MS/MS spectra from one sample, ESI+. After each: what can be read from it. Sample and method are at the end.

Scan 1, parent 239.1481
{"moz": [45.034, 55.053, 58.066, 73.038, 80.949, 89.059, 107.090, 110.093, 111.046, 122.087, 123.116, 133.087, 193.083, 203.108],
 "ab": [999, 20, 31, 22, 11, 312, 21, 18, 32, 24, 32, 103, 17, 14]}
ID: [M+H]+ of C10H22O6; best candidate, uncertain: pentaethylene glycol, OCCOCCOCCOCCOCCO. Likely class: Organooxygen compounds.
Fragment ions: 45.034 = C2H5O+; 89.059 = C4H9O2+
Candidates for C10H22O6 [M+H]+, with the chance of each: pentaethylene glycol, OCCOCCOCCOCCOCCO 0.65; something else 0.35

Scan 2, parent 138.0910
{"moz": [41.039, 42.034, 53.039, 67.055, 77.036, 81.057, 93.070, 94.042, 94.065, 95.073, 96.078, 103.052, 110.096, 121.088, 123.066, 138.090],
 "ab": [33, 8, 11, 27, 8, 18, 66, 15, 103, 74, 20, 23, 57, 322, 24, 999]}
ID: C8H12NO+; most likely C8H11NO as [M+H]+. No structure assigned.
Fragment ions: 41.039 = C3H5+ (loss of C5H7NO); 67.055 = C5H7+ (loss of C3H5NO); 93.070 = C7H9+ (loss of CH3NO); 94.065 = C6H8N+ (loss of C2H4O); 110.096 = C7H12N+ (loss of CO); 121.088 = C8H11N+•; 138.090 = C8H12NO+ (precursor)
Candidates, with the chance of each: 2,4,6-Trimethylpyridine 1-oxide, Cc1cc(C)[n+]([O-])c(C)c1 as [M+H]+ 0.25; 1-hydroxy-2,4,5-trimethylpyridin-1-ium, Cc1cc(C)[n+](O)cc1C as [M]+ 0.13; 1-hydroxy-2,3,6-trimethylpyridin-1-ium, Cc1ccc(C)[n+](O)c1C as [M]+ 0.09; 1-hydroxy-2,3,4-trimethylpyridin-1-ium, Cc1cc[n+](O)c(C)c1C as [M]+ 0.07; 2,3,5-trimethyl-1-oxidopyridin-1-ium, Cc1cc(C)c(C)[n+]([O-])c1 as [M+H]+ 0.04; something else 0.42

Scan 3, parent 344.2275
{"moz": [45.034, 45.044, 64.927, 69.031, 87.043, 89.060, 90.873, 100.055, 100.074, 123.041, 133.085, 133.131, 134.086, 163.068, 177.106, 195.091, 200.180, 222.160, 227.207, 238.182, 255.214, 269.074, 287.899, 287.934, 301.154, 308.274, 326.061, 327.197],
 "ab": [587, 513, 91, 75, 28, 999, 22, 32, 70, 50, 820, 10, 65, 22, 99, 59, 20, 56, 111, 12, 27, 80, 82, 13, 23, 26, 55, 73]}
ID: Low-mass fragments fit 89.060 C4H9O2+, 45.034 C2H5O+. Formula: undetermined. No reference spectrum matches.

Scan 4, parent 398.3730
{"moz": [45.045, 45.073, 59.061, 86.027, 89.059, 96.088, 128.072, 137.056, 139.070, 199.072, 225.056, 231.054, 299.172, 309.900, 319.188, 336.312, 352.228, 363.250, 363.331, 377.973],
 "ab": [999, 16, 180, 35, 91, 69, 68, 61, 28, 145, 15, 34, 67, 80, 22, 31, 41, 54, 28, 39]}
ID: Low-mass fragments fit 89.059 C4H9O2+, 59.061 C2H7N2+. Formula candidates: C23H48N3O2+ 0.11. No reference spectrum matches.

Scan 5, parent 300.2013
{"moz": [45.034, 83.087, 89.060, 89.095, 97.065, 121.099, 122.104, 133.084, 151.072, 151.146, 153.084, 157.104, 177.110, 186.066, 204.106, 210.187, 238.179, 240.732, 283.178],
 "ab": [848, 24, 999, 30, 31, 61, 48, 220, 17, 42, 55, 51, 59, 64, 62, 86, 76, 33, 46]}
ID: [M+NH4]+ of C12H26O7, probably Hexaethylene glycol, OCCOCCOCCOCCOCCOCCO.
Fragment ions: 45.034 = C2H5O+; 89.060 = C4H9O2+ (piece *CCOCCO)
Candidates for C12H26O7 [M+NH4]+, with the chance of each: Hexaethylene glycol, OCCOCCOCCOCCOCCOCCO 0.89; something else 0.11

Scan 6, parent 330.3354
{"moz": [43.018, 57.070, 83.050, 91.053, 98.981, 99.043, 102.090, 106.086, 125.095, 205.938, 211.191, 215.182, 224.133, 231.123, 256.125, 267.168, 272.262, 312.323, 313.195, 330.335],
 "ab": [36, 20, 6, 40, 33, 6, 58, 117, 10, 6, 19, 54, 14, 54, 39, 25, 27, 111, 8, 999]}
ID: The ion is C20H44NO2+.

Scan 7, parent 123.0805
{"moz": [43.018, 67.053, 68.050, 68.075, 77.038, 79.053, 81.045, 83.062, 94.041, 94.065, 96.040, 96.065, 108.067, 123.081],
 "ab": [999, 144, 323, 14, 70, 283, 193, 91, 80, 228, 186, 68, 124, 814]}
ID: C8H11O+; most likely C8H10O as [M+H]+. No structure assigned.

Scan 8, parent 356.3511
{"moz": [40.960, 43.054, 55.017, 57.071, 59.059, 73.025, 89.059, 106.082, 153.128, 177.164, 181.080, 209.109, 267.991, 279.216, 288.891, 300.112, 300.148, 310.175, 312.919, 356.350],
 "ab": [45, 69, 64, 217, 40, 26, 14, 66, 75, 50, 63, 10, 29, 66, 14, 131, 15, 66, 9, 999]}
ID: The ion is C22H46NO2+.

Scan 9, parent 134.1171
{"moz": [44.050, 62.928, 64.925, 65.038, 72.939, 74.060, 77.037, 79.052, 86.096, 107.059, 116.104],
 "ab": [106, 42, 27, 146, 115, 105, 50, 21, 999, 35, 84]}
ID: C6H16NO2+; most likely C6H15NO2 as [M+H]+. No structure assigned.
Fragment ions: 44.050 = C2H6N+ (loss of C4H10O2); 65.038 = C5H5+ (loss of CH11NO2); 74.060 = C3H8NO+ (loss of C3H8O); 86.096 = C5H12N+ (loss of CH4O2)

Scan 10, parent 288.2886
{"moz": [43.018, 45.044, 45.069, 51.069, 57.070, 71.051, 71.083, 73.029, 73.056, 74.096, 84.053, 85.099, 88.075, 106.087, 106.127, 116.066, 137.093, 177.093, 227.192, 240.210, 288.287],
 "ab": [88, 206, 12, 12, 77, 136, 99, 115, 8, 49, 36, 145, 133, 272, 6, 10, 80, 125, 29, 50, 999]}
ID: The ion is C17H38NO2+.

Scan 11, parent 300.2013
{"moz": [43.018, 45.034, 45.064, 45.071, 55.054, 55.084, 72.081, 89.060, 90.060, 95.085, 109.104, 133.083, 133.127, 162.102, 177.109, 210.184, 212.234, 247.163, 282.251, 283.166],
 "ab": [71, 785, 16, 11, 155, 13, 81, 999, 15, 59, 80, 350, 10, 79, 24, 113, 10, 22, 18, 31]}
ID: [M+NH4]+ of C12H26O7, probably Hexaethylene glycol, OCCOCCOCCOCCOCCOCCO.
Fragment ions: 43.018 = C2H3O+; 45.034 = C2H5O+; 55.054 = C4H7+; 89.060 = C4H9O2+ (piece *CCOCCO); 95.085 = C7H11+
Candidates for C12H26O7 [M+NH4]+, with the chance of each: Hexaethylene glycol, OCCOCCOCCOCCOCCOCCO 0.88; something else 0.12

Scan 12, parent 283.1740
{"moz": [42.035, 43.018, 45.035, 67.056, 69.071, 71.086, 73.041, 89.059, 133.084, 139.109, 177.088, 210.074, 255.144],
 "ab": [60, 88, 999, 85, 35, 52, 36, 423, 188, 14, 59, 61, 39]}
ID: Best ion formula, uncertain: C12H27O7+. This spectrum alone may not be enough to confirm it.

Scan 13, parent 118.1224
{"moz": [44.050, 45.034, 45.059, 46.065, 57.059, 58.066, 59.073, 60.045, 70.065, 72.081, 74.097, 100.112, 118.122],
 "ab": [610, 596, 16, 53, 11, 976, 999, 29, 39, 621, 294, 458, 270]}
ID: [M+H]+ of C6H15NO, probably N,N-Diethylethanolamine, CCN(CC)CCO. Likely class: Organonitrogen compounds.
Fragment ions: 44.050 = C2H6N+ (loss of C4H10O); 45.034 = C2H5O+ (loss of C4H11N); 46.065 = C2H8N+ (loss of C4H8O); 58.066 = C3H8N+ (loss of C3H8O); 72.081 = C4H10N+ (loss of C2H6O); 74.097 = C4H12N+ (loss of C2H4O); 100.112 = C6H14N+ (loss of H2O); 118.122 = C6H16NO+ (precursor)
Candidates for C6H15NO [M+H]+, with the chance of each: N,N-Diethylethanolamine, CCN(CC)CCO 0.80; something else 0.20

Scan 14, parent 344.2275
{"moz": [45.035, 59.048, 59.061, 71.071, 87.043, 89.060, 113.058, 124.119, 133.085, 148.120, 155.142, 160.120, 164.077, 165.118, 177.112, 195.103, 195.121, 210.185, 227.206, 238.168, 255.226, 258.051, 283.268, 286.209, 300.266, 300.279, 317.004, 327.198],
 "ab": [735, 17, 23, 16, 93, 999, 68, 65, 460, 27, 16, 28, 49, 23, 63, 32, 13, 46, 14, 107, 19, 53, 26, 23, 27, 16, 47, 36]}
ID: heptaethylene glycol, OCCOCCOCCOCCOCCOCCOCCO; C14H30O8, [M+NH4]+. No standard was run. Likely class: Organooxygen compounds. A better scan would help confirm this.
Fragment ions: 87.043 = C4H7O2+; 89.060 = C4H9O2+ (piece *CCOCCO); 133.085 = C6H13O3+ (piece *CCOCCOCCO); 177.112 = C8H17O4+ (piece *CCOCCOCCOCCO); 210.185 = C13H24NO+
Candidates for C14H30O8 [M+NH4]+, with the chance of each: heptaethylene glycol, OCCOCCOCCOCCOCCOCCOCCO 0.91; something else 0.09

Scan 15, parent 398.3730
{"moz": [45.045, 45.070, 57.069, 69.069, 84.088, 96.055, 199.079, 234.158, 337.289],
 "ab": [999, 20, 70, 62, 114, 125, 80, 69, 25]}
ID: Low-mass fragments fit 96.055 C4H6N3+, 69.069 C5H9+. Formula candidates: C23H48N3O2+ 0.40. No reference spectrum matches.

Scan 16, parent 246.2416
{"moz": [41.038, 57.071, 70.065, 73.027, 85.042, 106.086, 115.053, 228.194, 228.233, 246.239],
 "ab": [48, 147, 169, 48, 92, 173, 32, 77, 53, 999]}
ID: Formula candidates: C14H32NO2+ 0.84. If right, neutral C14H31NO2, [M+H]+. If C14H32NO2+: peaks explained: 228.233 C14H30NO+, 106.086 C4H12NO2+, 70.065 C4H8N+, 57.071 C4H9+, 41.038 C3H5+. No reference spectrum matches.

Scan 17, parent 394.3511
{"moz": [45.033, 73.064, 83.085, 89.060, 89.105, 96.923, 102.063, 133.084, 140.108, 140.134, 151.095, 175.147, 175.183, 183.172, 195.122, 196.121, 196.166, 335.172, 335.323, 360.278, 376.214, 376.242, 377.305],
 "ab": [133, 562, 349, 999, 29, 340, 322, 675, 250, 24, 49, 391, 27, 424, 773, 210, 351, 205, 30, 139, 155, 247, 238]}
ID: Best ion formula, uncertain: C21H48NO5+.
Fragment ions: 45.033 = C2H5O+; 73.064 = C4H9O+; 83.085 = C6H11+; 151.095 = C6H15O4+; 175.147 = C13H19+; 195.122 = C8H19O5+

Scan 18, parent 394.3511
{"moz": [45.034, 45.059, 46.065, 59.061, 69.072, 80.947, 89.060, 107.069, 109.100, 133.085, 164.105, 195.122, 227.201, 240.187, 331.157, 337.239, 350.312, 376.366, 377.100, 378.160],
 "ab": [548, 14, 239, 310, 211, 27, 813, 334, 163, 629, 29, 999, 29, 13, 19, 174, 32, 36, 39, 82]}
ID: Low-mass fragments fit 107.069 C4H11O3+, 89.060 C4H9O2+, 59.061 C2H7N2+, 46.065 C2H8N+, 45.034 C2H5O+. Formula: undetermined. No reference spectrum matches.

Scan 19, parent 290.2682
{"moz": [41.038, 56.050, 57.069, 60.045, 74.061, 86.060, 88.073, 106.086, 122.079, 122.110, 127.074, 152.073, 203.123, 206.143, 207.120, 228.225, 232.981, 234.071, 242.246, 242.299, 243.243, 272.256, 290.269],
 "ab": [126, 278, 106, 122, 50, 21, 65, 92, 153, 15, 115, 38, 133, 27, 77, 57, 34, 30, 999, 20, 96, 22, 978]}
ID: [M+H]+ of C16H35NO3; a weak lead is N,N-bis(2-hydroxyethyl)dodecan-1-amine oxide, CCCCCCCCCCCC[N+]([O-])(CCO)CCO or something close to it. Likely class: Organonitrogen compounds.
Fragment ions: 41.038 = C3H5+; 56.050 = C3H6N+; 57.069 = C4H9+; 60.045 = C2H6NO+; 74.061 = C3H8NO+; 106.086 = C4H12NO2+; 242.246 = C15H32NO+ (loss of CH4O2); 290.269 = C16H36NO3+ (precursor)
Candidates for C16H35NO3 [M+H]+, with the chance of each: N,N-bis(2-hydroxyethyl)dodecan-1-amine oxide, CCCCCCCCCCCC[N+]([O-])(CCO)CCO 0.63; something else 0.37

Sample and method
Source: Homo sapiens
MS platform: 6545 Q-TOF LC/MS
Title: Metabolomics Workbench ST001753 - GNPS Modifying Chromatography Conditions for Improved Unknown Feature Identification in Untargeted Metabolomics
Keywords: GNPS
MassIVE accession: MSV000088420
